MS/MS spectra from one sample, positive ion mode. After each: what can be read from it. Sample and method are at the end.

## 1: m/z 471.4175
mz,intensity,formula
471.4200,537,C30H56NaO2+ (precursor)
411.3985,330,
203.1762,113,
193.1216,627,
191.1789,673,
189.1629,107,
175.1109,999,
148.1199,110,
147.1163,666,C11H15+
133.0652,213,
111.1169,116,C8H15+
109.1028,126,C8H13+
107.0859,104,C8H11+
95.0862,120,C7H11+
Interpretation: Tentative composition C30H56NaO2+. This ion alone may not settle the call. RT 19.3 min.

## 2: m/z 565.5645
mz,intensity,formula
565.5680,999,C36H73N2O2+ (precursor)
410.3854,68,
409.3817,27,C25H49N2O2+
328.3394,118,
327.3363,504,C20H43N2O+
311.3128,51,
310.3107,314,C20H40NO+
309.3248,265,C20H41N2+
300.3082,105,
299.3047,526,C18H39N2O+
283.2833,66,
282.2779,343,C18H36NO+
281.2943,304,C18H37N2+
177.1625,18,
Interpretation: [M+H]+ of C36H72N2O2; probably N-[2-(hexadecanoylamino)ethyl]octadecanamide, CCCCCCCCCCCCCCCCCC(=O)NCCNC(=O)CCCCCCCCCCCCCCC or a near isomer. RT 19.3 min.
Candidates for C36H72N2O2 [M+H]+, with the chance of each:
  N-[2-(hexadecanoylamino)ethyl]octadecanamide, CCCCCCCCCCCCCCCCCC(=O)NCCNC(=O)CCCCCCCCCCCCCCC (71%)
  not listed (29%)

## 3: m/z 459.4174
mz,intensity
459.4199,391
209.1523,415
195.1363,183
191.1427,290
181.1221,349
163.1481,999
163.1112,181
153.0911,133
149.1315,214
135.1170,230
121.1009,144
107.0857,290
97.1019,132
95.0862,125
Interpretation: Candidate ion formulas, none certain: C31H55O2+ (score 0.68, explains 96%). Assuming C31H55O2+: main product ions: 209.1523 C13H21O2+, 195.1363 C12H19O2+, 191.1427 C13H19O+, 181.1221 C11H17O2+, 163.1481 C12H19+, 163.1112 C11H15O+, 153.0911 C9H13O2+, 149.1315 C11H17+, 135.1170 C10H15+, 121.1009 C9H13+, 107.0857 C8H11+, 97.1019 C7H13+, 95.0862 C7H11+. RT 19.3 min.

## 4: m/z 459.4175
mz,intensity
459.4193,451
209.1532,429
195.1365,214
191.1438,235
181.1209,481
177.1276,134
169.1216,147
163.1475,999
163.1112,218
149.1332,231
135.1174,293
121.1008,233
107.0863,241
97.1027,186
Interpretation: Candidate ion formulas, none certain: C31H55O2+ (score 0.67, explains 96%). Assuming C31H55O2+: main product ions: 209.1532 C13H21O2+, 195.1365 C12H19O2+, 191.1438 C13H19O+, 181.1209 C11H17O2+, 177.1276 C12H17O+, 169.1216 C10H17O2+, 163.1475 C12H19+, 163.1112 C11H15O+, 149.1332 C11H17+, 135.1174 C10H15+, 121.1008 C9H13+, 107.0863 C8H11+, 97.1027 C7H13+. RT 19.3 min.

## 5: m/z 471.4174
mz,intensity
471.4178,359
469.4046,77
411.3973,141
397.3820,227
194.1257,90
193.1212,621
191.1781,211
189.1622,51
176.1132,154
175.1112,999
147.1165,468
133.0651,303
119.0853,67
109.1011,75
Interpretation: Candidate ion formulas, none certain: C32H55O2+ (score 0.62, explains 85%). Assuming C32H55O2+: fragment formulas: 411.3973 C30H51+, 397.3820 C29H49+, 193.1212 C12H17O2+, 191.1781 C14H23+, 189.1622 C14H21+, 175.1112 C12H15O+, 147.1165 C11H15+, 133.0651 C9H9O+, 119.0853 C9H11+, 109.1011 C8H13+. Neutral losses: C2H4O2 to 411.3973. RT 19.3 min.

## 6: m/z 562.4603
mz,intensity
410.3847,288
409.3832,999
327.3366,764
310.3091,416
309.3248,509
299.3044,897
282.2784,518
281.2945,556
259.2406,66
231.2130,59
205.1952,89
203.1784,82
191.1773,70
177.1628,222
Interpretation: Tentative composition C38H60NO2+. A better scan would help confirm this. Some main peaks are unassigned, so the spectrum may be mixed. RT 19.4 min.

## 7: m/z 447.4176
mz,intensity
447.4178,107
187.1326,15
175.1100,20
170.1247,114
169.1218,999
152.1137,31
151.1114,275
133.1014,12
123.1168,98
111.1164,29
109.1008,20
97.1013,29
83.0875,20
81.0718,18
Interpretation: Candidate ion formulas, none certain: C30H55O2+ (score 0.57, explains 73%). Assuming C30H55O2+: assigned ions: 169.1218 C10H17O2+, 151.1114 C10H15O+, 123.1168 C9H15+. RT 19.4 min.

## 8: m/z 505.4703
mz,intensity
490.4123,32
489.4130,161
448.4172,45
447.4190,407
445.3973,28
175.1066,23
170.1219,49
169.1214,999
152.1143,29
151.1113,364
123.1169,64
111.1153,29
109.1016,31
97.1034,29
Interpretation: Candidate ion formulas, none certain: C32H61N2O2+ (score 0.48, explains 68%). RT 19.4 min.

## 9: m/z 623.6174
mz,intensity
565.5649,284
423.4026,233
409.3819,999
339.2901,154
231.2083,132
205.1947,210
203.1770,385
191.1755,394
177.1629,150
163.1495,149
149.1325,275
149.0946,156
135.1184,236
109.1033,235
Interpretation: Small ions: 163.1495 C12H19+, 135.1184 C10H15+. RT 19.4 min.

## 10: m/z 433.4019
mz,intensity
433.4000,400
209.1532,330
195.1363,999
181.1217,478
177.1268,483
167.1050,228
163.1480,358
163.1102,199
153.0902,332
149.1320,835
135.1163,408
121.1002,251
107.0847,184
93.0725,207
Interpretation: Candidate ion formulas, none certain: C29H53O2+ (score 0.63, explains 92%). Assuming C29H53O2+: assigned ions: 209.1532 C13H21O2+, 195.1363 C12H19O2+, 181.1217 C11H17O2+, 177.1268 C12H17O+, 167.1050 C10H15O2+, 163.1480 C12H19+, 163.1102 C11H15O+, 153.0902 C9H13O2+, 149.1320 C11H17+, 135.1163 C10H15+, 121.1002 C9H13+, 107.0847 C8H11+. RT 19.4 min.

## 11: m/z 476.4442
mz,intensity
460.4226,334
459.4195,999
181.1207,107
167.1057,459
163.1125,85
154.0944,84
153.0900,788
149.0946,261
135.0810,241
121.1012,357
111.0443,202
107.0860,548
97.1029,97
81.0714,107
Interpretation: Candidate ion formulas, none certain: C31H58NO2+ (score 0.90, explains 85%). Assuming C31H58NO2+: fragments: 459.4195 C31H55O2+, 181.1207 C11H17O2+, 167.1057 C10H15O2+, 163.1125 C11H15O+, 153.0900 C9H13O2+, 149.0946 C10H13O+, 135.0810 C9H11O+, 121.1012 C9H13+, 111.0443 C6H7O2+, 107.0860 C8H11+, 81.0714 C6H9+. Neutral losses: NH3 to 459.4195. RT 19.4 min.

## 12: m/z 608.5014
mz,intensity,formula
410.3843,293,
409.3830,999,C30H49+
231.2091,85,C17H27+
217.1935,183,C16H25+
205.1940,162,C15H25+
203.1785,307,C15H23+
191.1774,236,C14H23+
177.1652,108,C13H21+
163.1469,87,C12H19+
149.1312,154,C11H17+
149.0949,137,C10H13O+
135.1170,95,C10H15+
123.1168,84,C9H15+
109.1012,115,C8H13+
Interpretation: Likely formula C40H62O3 ([M+NH4]+, ion C40H66NO3+). Class: Prenol lipids. RT 19.4 min.

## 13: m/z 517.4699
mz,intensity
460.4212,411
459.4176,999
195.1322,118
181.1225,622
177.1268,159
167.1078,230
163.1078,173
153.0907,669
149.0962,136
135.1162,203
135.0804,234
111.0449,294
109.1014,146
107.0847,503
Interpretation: Candidate ion formulas, none certain: C33H61N2O2+ (score 0.29, explains 83%). Small ions: 109.1014 C8H13+. RT 19.4 min.

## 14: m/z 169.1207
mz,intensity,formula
169.1228,891,C10H17O2+ (precursor)
151.1098,639,C10H15O+ (loss of H2O)
134.0905,133,
127.0793,182,
125.0878,280,
123.1163,999,C9H15+ (loss of CH2O2)
109.0666,543,
105.0709,187,C8H9+ (loss of C2H8O2)
99.0466,170,
96.0552,155,
95.0855,199,C7H11+ (loss of C3H6O2)
92.0611,137,
89.0629,133,
81.0736,158,
Interpretation: Likely formula C10H16O2 ([M+H]+, ion C10H17O2+). RT 19.5 min.

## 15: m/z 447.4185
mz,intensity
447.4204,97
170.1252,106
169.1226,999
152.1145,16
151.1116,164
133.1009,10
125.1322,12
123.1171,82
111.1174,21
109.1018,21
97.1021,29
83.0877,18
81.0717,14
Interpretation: Candidate ion formulas, none certain: C30H55O2+ (score 0.77, explains 77%). Assuming C30H55O2+: peaks explained: 169.1226 C10H17O2+, 151.1116 C10H15O+, 123.1171 C9H15+. RT 19.5 min.

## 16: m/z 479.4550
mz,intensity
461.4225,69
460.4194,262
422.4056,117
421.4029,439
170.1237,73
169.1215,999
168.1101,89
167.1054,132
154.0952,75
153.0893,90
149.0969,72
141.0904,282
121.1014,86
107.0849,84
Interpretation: Candidate ion formulas, none certain: C30H59N2O2+ (score 0.22, explains 66%). Small ions: 121.1014 C9H13+. RT 19.5 min.

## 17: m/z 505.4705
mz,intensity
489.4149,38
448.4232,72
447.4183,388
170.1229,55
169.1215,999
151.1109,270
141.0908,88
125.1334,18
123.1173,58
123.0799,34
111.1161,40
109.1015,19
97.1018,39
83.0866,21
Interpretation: Candidate ion formulas, none certain: C32H61N2O2+ (score 0.44, explains 87%). Small ions: 123.1173 C9H15+. RT 19.5 min.

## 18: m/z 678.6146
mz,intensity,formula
663.4514,107,
410.3870,321,
409.3820,999,C30H49+
271.2404,138,C20H31+
231.2081,70,C17H27+
217.1939,265,C16H25+
205.1947,216,C15H25+
191.1778,467,C14H23+
189.1634,65,C14H21+
163.1484,94,C12H19+
149.1322,190,C11H17+
123.1165,79,C9H15+
109.1009,104,C8H13+
95.0863,90,C7H11+
Interpretation: Tentative composition C46H80NO2+. RT 19.5 min.

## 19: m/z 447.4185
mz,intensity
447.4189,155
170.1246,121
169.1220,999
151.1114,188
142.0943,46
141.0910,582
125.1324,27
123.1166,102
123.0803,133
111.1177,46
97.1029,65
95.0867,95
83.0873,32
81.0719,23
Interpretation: Candidate ion formulas, none certain: C30H55O2+ (score 0.57, explains 71%). Assuming C30H55O2+: fragments: 169.1220 C10H17O2+, 151.1114 C10H15O+, 141.0910 C8H13O2+, 123.1166 C9H15+, 123.0803 C8H11O+, 111.1177 C8H15+, 95.0867 C7H11+. RT 19.5 min.

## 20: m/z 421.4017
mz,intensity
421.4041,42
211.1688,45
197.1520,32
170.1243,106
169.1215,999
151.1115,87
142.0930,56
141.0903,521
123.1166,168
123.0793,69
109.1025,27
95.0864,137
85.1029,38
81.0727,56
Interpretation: Candidate ion formulas, none certain: C28H53O2+ (score 0.72, explains 73%). Assuming C28H53O2+: assigned ions: 211.1688 C13H23O2+, 169.1215 C10H17O2+, 151.1115 C10H15O+, 141.0903 C8H13O2+, 123.1166 C9H15+, 123.0793 C8H11O+, 95.0864 C7H11+. RT 19.6 min.

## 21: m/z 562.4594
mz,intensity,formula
411.3878,35,
410.3861,318,
409.3821,999,C30H49+
327.3357,35,
299.3026,46,
271.2421,40,C20H31+
259.2416,99,C19H31+
257.2263,28,
231.2093,128,C17H27+
205.1930,38,
191.1769,36,
177.1630,98,C13H21+
137.1306,29,
95.0849,36,
Interpretation: Tentative composition C38H60NO2+. A better scan would help confirm this. RT 19.6 min.

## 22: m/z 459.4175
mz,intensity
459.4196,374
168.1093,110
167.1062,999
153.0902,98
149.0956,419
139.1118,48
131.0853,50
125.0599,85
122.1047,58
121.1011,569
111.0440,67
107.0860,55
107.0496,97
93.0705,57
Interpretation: Candidate ion formulas, none certain: C31H55O2+ (score 0.68, explains 85%); C26H55N2O4+ (score 0.08, explains 88%). Assuming C31H55O2+: main product ions: 167.1062 C10H15O2+, 153.0902 C9H13O2+, 149.0956 C10H13O+, 139.1118 C9H15O+, 131.0853 C10H11+, 125.0599 C7H9O2+, 121.1011 C9H13+, 111.0440 C6H7O2+, 107.0860 C8H11+, 107.0496 C7H7O+, 93.0705 C7H9+. RT 19.6 min.

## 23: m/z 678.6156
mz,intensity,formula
410.3873,333,
409.3818,999,C30H49+
271.2415,90,C20H31+
217.1939,440,C16H25+
205.1942,321,C15H25+
203.1788,109,C15H23+
192.1824,90,
191.1787,625,C14H23+
177.1644,78,C13H21+
163.1473,87,C12H19+
149.1319,355,C11H17+
135.1167,102,C10H15+
123.1171,129,C9H15+
109.1010,167,C8H13+
Interpretation: Tentative composition C46H80NO2+. RT 19.6 min.

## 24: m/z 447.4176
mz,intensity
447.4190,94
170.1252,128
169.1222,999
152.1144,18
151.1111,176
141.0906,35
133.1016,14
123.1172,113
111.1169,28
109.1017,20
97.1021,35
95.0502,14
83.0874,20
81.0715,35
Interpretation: Candidate ion formulas, none certain: C30H55O2+ (score 0.73, explains 78%). Assuming C30H55O2+: fragments: 169.1222 C10H17O2+, 151.1111 C10H15O+, 123.1172 C9H15+. RT 19.6 min.

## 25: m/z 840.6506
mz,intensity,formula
652.4888,135,
651.4835,332,C38H67O8+
581.3669,59,
522.3491,64,
521.3476,166,
410.2255,108,
409.2216,542,C22H33O7+
337.1464,86,
336.1427,256,C17H22NO6+
298.0988,177,
297.0965,999,C14H17O7+
280.0890,92,
279.0856,653,C14H15O6+
235.0961,106,C13H15O4+
Interpretation: Tentative composition C48H90NO10+. RT 19.6 min.

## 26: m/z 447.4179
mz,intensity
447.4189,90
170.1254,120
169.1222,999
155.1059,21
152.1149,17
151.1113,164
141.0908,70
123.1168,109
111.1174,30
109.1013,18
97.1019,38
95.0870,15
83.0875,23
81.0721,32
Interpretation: Candidate ion formulas, none certain: C30H55O2+ (score 0.64, explains 76%). Assuming C30H55O2+: assigned ions: 169.1222 C10H17O2+, 151.1113 C10H15O+, 141.0908 C8H13O2+, 123.1168 C9H15+. RT 19.6 min.

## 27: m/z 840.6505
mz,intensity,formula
652.4881,122,
651.4835,271,C38H67O8+
581.3663,58,
521.3469,149,
466.2786,62,
410.2228,111,
409.2210,469,C22H33O7+
337.1459,126,
336.1428,281,C17H22NO6+
298.0982,166,
297.0959,999,C14H17O7+
280.0887,78,
279.0854,552,C14H15O6+
235.0956,92,C13H15O4+
Interpretation: Tentative composition C48H90NO10+. RT 19.7 min.

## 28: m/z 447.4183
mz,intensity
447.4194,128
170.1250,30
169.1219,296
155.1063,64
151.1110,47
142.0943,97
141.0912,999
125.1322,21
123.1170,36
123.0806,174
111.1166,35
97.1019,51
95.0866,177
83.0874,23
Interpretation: Candidate ion formulas, none certain: C30H55O2+ (score 0.76, explains 79%). Assuming C30H55O2+: main product ions: 169.1219 C10H17O2+, 155.1063 C9H15O2+, 151.1110 C10H15O+, 141.0912 C8H13O2+, 123.0806 C8H11O+, 97.1019 C7H13+, 95.0866 C7H11+. RT 19.7 min.

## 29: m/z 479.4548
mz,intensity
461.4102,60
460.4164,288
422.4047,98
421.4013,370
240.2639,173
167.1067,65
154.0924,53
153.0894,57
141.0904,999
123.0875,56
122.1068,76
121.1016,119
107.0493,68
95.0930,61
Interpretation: Candidate ion formulas, none certain: C30H59N2O2+ (score 0.16, explains 52%). Small ions: 121.1016 C9H13+. RT 19.7 min.

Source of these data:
Organism or sample type: Euphorbia milii
Instrument: Maxis II q-TOF
Preparation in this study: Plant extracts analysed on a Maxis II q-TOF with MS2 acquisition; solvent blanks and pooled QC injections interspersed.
Material: stem
Study: Various plant parts
